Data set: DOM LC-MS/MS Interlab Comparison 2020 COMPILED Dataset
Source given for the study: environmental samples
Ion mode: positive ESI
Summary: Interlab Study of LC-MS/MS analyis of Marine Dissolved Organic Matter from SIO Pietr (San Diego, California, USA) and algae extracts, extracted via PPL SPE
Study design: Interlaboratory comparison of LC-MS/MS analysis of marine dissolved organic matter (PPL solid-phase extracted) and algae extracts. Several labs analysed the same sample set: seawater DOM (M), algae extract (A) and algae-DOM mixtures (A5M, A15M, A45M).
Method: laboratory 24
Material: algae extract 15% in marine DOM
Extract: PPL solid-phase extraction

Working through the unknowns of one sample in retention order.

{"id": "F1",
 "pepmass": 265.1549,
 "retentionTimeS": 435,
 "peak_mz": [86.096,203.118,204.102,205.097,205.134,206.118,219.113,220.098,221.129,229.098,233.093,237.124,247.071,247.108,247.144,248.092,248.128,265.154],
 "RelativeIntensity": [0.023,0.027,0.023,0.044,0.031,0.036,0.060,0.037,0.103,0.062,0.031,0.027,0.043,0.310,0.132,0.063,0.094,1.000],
 "annotation": ["C5H12N+ (loss of C9H9NO3)","C12H15N2O+ (loss of C2H6O2)","C12H14NO2+ (loss of C2H7NO)","C11H13N2O2+ (loss of C3H8O)","C12H17N2O+ (loss of C2H4O2)","C12H16NO2+ (loss of C2H5NO)","C12H15N2O2+ (loss of C2H6O)","C12H14NO3+ (loss of C2H7N)","C12H17N2O2+ (loss of C2H4O)","","","C12H17N2O3+ (loss of C2H4)","","","C14H19N2O2+ (loss of H2O)","","C14H18NO3+ (loss of NH3)","precursor"]}
Interpretation: Tentative composition C14H21N2O3+. A better scan would help confirm this. Estimated probability 0.74.

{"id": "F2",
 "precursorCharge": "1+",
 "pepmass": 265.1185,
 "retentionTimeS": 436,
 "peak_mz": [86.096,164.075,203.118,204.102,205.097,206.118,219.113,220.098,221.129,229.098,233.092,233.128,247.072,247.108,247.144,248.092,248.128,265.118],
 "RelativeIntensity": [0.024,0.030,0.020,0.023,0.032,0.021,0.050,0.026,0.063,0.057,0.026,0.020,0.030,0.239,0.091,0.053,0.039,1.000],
 "annotation": ["C5H12N+ (loss of C8H5NO4)","","C12H15N2O+ (loss of CH2O3)","C12H14NO2+ (loss of CH3NO2)","C11H13N2O2+ (loss of C2H4O2)","C12H16NO2+ (loss of CHNO2)","C12H15N2O2+ (loss of CH2O2)","C12H14NO3+ (loss of CH3NO)","C12H17N2O2+ (loss of CO2)","C13H13N2O2+ (loss of 2 H2O)","C12H13N2O3+ (loss of CH4O)","","","C13H15N2O3+ (loss of H2O)","","C13H14NO4+ (loss of NH3)","","precursor"]}
Interpretation: Composition C13H17N2O4+; not identified further. A better scan would help confirm this. Estimated probability 0.93.

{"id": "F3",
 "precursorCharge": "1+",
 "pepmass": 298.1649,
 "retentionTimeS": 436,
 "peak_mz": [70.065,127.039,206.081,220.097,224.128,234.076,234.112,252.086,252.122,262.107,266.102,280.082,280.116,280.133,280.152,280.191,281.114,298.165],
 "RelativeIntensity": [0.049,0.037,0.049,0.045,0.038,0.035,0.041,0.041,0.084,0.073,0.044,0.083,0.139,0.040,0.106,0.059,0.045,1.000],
 "annotation": ["C4H8N+","C6H7O3+ (loss of C9H17NO2)","","C12H14NO3+ (loss of C3H10O2)","C12H18NO3+ (loss of C3H6O2)","","C13H16NO3+ (loss of C2H8O2)","","C13H18NO4+ (loss of C2H6O)","","","","","","","","","precursor"]}
Interpretation: Tentative composition C15H24NO5+. Estimated probability 0.57.

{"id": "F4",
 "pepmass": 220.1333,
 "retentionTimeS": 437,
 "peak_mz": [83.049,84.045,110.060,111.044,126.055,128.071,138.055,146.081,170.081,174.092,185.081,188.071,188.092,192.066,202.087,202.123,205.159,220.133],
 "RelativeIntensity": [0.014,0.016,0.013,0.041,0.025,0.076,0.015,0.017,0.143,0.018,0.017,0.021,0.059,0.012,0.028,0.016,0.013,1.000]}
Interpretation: Ion C13H18NO2+, likely [M+H]+ of C13H17NO2; structure open.

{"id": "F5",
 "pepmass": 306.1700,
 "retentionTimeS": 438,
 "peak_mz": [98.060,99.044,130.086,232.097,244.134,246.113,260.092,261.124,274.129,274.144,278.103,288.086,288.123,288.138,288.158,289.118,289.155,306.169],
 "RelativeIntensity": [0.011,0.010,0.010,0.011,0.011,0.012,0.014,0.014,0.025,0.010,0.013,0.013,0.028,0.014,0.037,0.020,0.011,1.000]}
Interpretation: Tentative composition C17H24NO4+.

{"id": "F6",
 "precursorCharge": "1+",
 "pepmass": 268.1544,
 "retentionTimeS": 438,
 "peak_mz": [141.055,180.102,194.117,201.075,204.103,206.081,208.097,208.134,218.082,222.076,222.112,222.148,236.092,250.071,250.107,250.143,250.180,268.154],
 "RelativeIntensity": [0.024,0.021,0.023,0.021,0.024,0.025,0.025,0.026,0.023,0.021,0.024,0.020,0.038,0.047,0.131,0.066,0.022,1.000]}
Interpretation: Composition C14H22NO4+; not identified further.

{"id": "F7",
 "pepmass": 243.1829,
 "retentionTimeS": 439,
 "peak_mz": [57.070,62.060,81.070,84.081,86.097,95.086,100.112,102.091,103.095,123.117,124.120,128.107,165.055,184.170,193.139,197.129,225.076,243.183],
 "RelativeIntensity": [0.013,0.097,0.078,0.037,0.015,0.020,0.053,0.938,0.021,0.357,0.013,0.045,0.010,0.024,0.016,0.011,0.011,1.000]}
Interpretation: By mass alone: 123.117 C9H15+, 102.091 C5H12NO+, 100.112 C6H14N+, 81.070 C6H9+, 62.060 C2H8NO+.

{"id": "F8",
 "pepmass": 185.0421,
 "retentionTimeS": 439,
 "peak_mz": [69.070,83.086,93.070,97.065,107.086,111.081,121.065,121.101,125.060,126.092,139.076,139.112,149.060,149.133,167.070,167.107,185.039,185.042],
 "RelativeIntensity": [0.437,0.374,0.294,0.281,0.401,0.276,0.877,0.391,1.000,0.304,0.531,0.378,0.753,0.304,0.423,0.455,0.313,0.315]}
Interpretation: Tentative composition C6H10NaO5+. The call may need more than this one scan. Some main peaks are unassigned, so the spectrum may be mixed.

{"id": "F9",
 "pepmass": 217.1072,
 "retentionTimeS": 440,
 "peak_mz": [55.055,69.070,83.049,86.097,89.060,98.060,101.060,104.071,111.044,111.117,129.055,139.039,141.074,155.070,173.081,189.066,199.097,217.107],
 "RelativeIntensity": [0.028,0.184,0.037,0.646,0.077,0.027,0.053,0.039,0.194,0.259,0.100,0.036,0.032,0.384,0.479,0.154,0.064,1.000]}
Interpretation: By mass alone: 173.081 C8H13O4+, 155.070 C8H11O3+, 129.055 C6H9O3+, 111.117 C8H15+, 111.044 C6H7O2+, 101.060 C5H9O2+, 89.060 C4H9O2+, 86.097 C5H12N+, 83.049 C5H7O+, 69.070 C5H9+. Possible markers: 86.097 (leucine or isoleucine immonium).

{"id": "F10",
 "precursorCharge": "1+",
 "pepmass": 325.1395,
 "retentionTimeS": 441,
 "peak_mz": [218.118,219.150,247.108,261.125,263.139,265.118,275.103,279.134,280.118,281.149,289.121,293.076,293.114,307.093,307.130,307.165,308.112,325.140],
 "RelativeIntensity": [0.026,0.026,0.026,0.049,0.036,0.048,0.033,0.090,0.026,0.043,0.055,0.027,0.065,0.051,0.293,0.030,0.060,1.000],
 "annotation": ["C13H16NO2+ (loss of C2H5NO4)","C13H19N2O+ (loss of C2H2O5)","C13H15N2O3+ (loss of C2H6O3)","","C14H19N2O3+ (loss of CH2O3)","C13H17N2O4+ (loss of C2H4O2)","C14H15N2O4+ (loss of CH6O2)","C14H19N2O4+ (loss of CH2O2)","C14H18NO5+ (loss of CH3NO)","C14H21N2O4+ (loss of CO2)","","","C14H17N2O5+ (loss of CH4O)","","C15H19N2O5+ (loss of H2O)","","","precursor"]}
Interpretation: Composition C15H21N2O6+; not identified further. A better scan would help confirm this. Estimated probability 0.96.

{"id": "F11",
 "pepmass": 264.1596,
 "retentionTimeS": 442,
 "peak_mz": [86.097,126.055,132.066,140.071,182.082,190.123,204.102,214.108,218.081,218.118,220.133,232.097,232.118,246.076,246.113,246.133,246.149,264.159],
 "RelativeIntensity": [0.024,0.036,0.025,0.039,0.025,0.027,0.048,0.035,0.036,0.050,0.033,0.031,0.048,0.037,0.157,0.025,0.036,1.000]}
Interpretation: Ion C15H22NO3+, likely [M+H]+ of C15H21NO3; structure open.

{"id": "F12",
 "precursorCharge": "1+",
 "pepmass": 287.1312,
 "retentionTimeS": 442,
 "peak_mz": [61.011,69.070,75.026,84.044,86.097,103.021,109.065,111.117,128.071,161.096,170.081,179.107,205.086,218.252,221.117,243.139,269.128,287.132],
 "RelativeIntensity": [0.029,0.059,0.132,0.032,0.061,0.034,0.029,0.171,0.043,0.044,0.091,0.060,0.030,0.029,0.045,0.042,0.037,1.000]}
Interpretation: By mass alone: 128.071 C6H10NO2+, 111.117 C8H15+, 109.065 C7H9O+, 86.097 C5H12N+, 84.044 C4H6NO+, 69.070 C5H9+. Possible markers: 86.097 (leucine or isoleucine immonium), 84.044 (glutamate or glutamine fragment).

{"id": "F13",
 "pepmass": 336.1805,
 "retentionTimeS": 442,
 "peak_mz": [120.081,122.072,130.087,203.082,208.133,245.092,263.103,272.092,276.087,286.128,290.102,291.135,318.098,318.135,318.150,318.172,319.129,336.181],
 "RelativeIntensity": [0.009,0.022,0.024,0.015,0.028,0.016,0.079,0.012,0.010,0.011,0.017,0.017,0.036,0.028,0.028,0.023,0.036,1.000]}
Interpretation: By mass alone: 130.087 C6H12NO2+, 122.072 C6H8N3+, 120.081 C8H10N+.

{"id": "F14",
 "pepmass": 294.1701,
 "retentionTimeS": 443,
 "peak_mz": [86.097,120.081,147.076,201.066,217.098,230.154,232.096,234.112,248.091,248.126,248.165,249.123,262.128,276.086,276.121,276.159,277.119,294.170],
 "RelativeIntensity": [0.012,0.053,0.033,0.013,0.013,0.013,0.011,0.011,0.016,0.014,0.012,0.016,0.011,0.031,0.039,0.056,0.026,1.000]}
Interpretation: Composition C16H24NO4+; not identified further.

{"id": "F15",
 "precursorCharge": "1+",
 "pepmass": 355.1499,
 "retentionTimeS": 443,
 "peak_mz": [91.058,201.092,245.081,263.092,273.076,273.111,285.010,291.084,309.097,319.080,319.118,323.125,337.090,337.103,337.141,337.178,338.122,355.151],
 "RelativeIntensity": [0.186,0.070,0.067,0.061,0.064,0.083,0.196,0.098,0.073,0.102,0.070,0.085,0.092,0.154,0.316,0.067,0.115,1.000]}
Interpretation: Tentative composition C16H23N2O7+. This ion alone may not settle the call.

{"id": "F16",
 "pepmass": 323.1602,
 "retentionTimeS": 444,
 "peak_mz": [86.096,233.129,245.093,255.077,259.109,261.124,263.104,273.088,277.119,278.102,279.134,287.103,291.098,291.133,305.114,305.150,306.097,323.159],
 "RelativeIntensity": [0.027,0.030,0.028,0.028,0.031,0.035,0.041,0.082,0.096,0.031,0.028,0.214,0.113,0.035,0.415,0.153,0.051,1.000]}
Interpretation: Tentative composition C16H23N2O5+. This ion alone may not settle the call.

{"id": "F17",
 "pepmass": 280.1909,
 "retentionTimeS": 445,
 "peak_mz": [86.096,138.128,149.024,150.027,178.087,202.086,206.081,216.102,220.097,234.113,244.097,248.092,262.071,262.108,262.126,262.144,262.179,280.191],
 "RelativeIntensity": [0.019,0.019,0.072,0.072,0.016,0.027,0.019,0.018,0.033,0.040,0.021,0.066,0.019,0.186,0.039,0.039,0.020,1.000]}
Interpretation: By mass alone: 138.128 C9H16N+, 86.096 C5H12N+.

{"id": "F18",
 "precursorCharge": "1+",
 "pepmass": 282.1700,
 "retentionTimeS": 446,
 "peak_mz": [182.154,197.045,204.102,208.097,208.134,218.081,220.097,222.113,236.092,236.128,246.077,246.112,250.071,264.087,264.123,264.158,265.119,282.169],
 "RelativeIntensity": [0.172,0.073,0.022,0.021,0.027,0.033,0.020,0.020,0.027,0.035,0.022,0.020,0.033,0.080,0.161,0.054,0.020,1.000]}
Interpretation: Tentative composition C15H24NO4+.

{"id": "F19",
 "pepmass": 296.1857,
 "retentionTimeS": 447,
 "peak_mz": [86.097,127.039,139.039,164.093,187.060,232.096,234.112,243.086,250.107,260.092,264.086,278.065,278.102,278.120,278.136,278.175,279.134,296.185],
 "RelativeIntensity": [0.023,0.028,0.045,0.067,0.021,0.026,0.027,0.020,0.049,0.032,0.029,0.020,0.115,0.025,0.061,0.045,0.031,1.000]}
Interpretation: Tentative composition C16H26NO4+. This ion alone may not settle the call.

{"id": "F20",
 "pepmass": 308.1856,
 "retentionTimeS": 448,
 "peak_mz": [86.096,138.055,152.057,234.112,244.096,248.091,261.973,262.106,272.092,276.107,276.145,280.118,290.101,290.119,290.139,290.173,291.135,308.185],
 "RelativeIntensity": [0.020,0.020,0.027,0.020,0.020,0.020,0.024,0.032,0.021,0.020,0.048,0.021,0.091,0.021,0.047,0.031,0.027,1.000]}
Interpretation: Tentative composition C17H26NO4+.

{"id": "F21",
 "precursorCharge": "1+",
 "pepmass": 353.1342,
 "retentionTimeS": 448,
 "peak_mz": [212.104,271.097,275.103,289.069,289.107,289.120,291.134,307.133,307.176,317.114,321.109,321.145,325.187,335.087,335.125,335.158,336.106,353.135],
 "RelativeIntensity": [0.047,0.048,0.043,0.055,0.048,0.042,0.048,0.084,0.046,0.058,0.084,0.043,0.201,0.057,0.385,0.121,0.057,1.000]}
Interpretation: Tentative composition C16H21N2O7+.

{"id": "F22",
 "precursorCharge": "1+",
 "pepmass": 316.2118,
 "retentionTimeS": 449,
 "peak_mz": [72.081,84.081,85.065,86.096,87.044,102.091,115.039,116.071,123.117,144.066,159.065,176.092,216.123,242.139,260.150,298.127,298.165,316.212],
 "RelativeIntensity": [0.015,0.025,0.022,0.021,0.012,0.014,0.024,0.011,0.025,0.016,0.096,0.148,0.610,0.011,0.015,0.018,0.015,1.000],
 "annotation": ["","C5H10N+","","","","","","","C9H15+ (loss of C7H15NO5)","","C7H11O4+ (loss of C9H19NO)","C7H14NO4+ (loss of C9H16O)","C10H18NO4+ (loss of C6H12O)","","","","","precursor"]}
Interpretation: Tentatively COC(=O)CCC(=O)OCCN1C(C)(C)CC(O)CC1(C)C (C16H29NO5, [M+H]+). Estimated probability 0.64.
Possible structures for C16H29NO5 [M+H]+ (probability): COC(=O)CCC(=O)OCCN1C(C)(C)CC(O)CC1(C)C: 0.64; C=C(CC(=O)OC)OOCCN1C(C)(C)CC(O)CC1(C)C: 0.06; COC(=O)CCC(=O)OCCN1C(C)(C)CCC(O)C1(C)C: 0.03; something else: 0.27

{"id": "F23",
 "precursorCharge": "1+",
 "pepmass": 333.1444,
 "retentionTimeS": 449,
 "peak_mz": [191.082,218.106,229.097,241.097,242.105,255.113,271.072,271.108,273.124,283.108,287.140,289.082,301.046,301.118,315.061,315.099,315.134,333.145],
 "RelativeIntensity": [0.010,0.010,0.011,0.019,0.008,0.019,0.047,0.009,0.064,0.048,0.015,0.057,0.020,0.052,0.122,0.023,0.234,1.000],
 "annotation": ["C10H11N2O2+ (loss of C7H10O3)","","C13H13N2O2+ (loss of C4H8O3)","C14H13N2O2+ (loss of C3H8O3)","","C15H15N2O2+ (loss of C2H6O3)","C14H11N2O4+ (loss of C3H10O)","","C15H17N2O3+ (loss of C2H4O2)","C16H15N2O3+ (loss of CH6O2)","C16H19N2O3+ (loss of CH2O2)","C14H13N2O5+ (loss of C3H8)","","C16H17N2O4+ (loss of CH4O)","","","C17H19N2O4+ (loss of H2O)","precursor"]}
Interpretation: Ion C17H21N2O5+, likely [M+H]+ of C17H20N2O5; structure open. Estimated probability 0.74.

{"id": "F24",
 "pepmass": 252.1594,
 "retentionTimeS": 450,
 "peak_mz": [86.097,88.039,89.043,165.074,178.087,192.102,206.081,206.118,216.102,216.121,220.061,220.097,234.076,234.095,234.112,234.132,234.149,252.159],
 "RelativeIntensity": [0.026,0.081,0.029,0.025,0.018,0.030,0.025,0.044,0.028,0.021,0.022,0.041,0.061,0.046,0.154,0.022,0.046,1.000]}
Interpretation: Tentative composition C14H22NO3+.

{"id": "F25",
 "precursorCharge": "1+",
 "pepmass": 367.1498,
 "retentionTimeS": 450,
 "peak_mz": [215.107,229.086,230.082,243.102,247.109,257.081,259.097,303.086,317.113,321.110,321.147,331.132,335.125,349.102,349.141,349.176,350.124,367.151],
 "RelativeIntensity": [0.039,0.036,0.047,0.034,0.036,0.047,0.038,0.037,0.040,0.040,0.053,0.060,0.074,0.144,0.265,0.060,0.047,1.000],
 "annotation": ["C14H15O2+ (loss of C3H8N2O5)","C14H13O3+ (loss of C3H10N2O4)","C13H12NO3+ (loss of C4H11NO4)","C15H15O3+ (loss of C2H8N2O4)","C13H15N2O3+ (loss of C4H8O4)","C15H13O4+ (loss of C2H10N2O3)","C15H15O4+ (loss of C2H8N2O3)","","C16H17N2O5+ (loss of CH6O2)","","","","C16H19N2O6+ (loss of CH4O)","","","","C17H20NO7+ (loss of NH3)","precursor"]}
Interpretation: Tentative composition C17H23N2O7+. Estimated probability 0.78.
